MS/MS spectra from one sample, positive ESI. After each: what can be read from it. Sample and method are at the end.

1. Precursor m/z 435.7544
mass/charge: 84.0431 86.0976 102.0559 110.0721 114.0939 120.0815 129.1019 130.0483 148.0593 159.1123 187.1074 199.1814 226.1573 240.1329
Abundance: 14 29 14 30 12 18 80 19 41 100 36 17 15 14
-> By mass alone: 120.0815 C8H10N+, 102.0559 C4H8NO2+. Eluted at 3.3 min.

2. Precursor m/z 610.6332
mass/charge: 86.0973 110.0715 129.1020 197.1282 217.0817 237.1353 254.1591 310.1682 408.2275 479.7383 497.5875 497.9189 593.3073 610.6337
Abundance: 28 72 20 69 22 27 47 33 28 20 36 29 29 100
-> By mass alone: 86.0973 C5H12N+. Eluted at 3.3 min.

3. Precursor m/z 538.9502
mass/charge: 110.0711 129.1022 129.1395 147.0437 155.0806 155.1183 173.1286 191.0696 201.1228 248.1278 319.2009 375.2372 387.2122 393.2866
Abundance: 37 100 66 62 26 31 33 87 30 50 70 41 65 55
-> By mass alone: 155.1183 C8H15N2O+, 129.1395 C7H17N2+. Eluted at 3.3 min.

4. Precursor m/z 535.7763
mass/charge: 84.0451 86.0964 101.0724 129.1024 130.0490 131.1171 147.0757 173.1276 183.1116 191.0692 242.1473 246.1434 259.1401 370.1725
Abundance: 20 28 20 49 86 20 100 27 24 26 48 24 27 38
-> By mass alone: 147.0757 C5H11N2O3+, 86.0964 C5H12N+, 84.0451 C4H6NO+. Eluted at 3.4 min.

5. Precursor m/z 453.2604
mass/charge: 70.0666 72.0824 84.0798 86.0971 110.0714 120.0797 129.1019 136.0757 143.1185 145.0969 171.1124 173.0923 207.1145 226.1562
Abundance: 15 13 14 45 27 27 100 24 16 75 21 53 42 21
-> By mass alone: 145.0969 C6H13N2O2+, 143.1185 C7H15N2O+, 86.0971 C5H12N+, 84.0798 C5H10N+. Eluted at 3.4 min.

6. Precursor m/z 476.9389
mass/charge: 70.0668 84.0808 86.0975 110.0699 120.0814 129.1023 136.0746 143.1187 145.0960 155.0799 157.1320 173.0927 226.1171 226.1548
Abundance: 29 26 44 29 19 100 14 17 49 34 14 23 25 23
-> By mass alone: 143.1187 C7H15N2O+, 120.0814 C8H10N+, 86.0975 C5H12N+, 84.0808 C5H10N+. Eluted at 3.4 min.

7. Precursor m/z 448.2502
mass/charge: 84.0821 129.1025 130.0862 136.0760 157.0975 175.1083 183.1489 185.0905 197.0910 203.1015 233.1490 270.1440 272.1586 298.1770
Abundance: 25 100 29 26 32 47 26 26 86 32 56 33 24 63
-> Unknown. Eluted at 3.4 min.

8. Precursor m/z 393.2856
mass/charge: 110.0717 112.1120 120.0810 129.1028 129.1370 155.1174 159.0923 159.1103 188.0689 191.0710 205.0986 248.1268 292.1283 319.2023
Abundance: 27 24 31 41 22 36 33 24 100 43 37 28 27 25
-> By mass alone: 129.1028 C6H13N2O+, 120.0810 C8H10N+, 112.1120 C7H14N+. Eluted at 3.5 min.

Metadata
Source given for the study: food metagenome
Instrument: maXis
Material: food
Method: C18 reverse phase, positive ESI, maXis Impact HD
Extract: ethanol-water
Dataset: GFOP - Food - Plate1-26;28
MassIVE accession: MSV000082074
